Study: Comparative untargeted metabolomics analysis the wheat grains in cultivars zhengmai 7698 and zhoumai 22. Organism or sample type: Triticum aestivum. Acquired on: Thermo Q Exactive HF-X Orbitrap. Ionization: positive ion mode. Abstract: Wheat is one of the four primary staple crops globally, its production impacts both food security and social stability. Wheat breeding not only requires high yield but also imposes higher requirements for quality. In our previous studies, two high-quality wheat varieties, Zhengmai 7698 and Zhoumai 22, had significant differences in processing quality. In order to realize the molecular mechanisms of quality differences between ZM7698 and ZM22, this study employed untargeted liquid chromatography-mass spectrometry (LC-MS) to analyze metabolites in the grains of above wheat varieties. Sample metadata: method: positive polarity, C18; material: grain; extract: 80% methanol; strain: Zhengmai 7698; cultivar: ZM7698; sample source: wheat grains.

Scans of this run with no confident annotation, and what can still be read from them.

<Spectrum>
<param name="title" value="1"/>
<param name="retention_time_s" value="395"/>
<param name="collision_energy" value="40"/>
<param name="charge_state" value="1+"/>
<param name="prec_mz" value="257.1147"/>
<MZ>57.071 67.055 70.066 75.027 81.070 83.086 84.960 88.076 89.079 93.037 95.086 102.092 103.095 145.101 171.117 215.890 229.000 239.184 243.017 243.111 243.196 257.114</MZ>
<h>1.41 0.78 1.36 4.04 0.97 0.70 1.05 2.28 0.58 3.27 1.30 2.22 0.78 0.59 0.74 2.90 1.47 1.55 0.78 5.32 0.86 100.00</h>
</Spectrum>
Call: Low-mass fragments fit 102.092 C5H12NO+, 88.076 C4H10NO+, 57.071 C4H9+. Formula: undetermined. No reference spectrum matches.

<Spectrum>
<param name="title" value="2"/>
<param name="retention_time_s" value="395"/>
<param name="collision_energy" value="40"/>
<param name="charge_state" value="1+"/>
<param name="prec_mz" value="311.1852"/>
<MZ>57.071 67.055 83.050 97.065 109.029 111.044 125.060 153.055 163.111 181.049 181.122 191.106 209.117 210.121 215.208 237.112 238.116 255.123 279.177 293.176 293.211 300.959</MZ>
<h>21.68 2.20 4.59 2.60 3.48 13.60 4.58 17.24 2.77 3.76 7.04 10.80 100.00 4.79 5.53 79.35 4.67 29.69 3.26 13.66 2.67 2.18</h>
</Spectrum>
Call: Main product ions: 255.123 C13H19O5+, 237.112 C13H17O4+, 209.117 C12H17O3+. C17H27O5+; most likely C17H26O5 as [M+H]+. No structure assigned. The spectrum may be mixed.

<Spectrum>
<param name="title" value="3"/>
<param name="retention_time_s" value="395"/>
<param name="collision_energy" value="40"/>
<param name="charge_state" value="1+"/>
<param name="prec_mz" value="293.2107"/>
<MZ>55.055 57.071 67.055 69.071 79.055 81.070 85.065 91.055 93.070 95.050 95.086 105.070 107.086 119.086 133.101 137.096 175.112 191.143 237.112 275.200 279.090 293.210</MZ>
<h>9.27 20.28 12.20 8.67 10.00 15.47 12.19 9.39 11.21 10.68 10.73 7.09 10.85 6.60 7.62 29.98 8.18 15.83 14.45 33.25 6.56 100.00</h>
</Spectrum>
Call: Neutral losses: H2O to 275.200. Low-mass fragments fit 81.070 C6H9+, 67.055 C5H7+, 57.071 C4H9+. Formula: undetermined. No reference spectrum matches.

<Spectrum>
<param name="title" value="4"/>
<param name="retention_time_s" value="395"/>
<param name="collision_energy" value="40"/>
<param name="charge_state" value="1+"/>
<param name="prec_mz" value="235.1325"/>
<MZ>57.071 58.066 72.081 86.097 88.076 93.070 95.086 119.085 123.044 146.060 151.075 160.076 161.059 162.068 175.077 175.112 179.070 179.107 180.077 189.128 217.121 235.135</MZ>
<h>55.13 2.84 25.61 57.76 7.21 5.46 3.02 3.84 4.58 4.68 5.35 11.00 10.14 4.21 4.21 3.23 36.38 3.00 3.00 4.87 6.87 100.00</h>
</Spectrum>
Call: Neutral losses: C4H8 to 179.070. Low-mass fragments fit 86.097 C5H12N+, 72.081 C4H10N+, 57.071 C4H9+. Commonly read as 86.097 (leucine or isoleucine immonium), though other structures fit. Formula: undetermined. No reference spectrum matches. The spectrum may be mixed.

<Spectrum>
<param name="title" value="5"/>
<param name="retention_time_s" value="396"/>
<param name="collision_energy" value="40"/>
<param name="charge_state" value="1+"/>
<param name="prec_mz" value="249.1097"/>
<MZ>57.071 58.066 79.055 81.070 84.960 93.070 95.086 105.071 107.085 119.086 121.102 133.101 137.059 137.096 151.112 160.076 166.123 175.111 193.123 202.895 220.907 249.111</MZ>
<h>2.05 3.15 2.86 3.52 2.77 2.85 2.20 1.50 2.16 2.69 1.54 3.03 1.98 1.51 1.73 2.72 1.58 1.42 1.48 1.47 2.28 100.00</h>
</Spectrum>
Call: Main product ions: 133.101 C10H13+, 93.070 C7H9+, 81.070 C6H9+, 79.055 C6H7+. Ion formula probably C12H18NaO4+. The spectrum may be mixed.

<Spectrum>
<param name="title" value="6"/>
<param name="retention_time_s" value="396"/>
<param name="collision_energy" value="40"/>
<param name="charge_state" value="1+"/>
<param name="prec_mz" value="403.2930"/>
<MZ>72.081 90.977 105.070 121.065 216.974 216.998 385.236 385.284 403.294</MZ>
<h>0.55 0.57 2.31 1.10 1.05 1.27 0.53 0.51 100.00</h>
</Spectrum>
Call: Neutral losses: H2O to 385.284. C22H40N2NaO3+; most likely C22H40N2O3 as [M+Na]+. No structure assigned. A better scan would help confirm this.
Structure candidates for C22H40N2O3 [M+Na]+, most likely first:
- 6% COCCNC(=O)CCC12CCC(C)(O)CC1C(C)(C)CC2NC1CCC1
- 5% CC12CCC(O)CC1CCC1C2CCC2(C)C(CNOCCN)CCC12O
- 89% something else

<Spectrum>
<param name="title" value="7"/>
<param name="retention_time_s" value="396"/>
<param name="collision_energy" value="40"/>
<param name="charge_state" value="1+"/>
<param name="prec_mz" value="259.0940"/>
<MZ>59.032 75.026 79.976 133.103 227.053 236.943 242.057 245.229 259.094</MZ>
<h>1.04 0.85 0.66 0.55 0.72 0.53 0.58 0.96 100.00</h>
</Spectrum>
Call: Ion formula C13H16NaO4+; adduct and structure open. Another ion of the same compound would help confirm this.

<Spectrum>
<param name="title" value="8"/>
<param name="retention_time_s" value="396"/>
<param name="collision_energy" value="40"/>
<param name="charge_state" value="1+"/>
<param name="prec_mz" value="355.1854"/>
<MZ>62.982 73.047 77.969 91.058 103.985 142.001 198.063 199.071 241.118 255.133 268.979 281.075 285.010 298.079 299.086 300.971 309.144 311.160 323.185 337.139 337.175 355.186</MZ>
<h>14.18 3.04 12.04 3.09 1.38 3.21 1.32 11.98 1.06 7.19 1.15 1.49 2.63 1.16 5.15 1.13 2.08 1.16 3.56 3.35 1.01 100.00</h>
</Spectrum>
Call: Probably not a sample metabolite as such: calcium adduct ion, CaC17H33NO2S+. A better scan would help confirm this. The spectrum may be mixed.
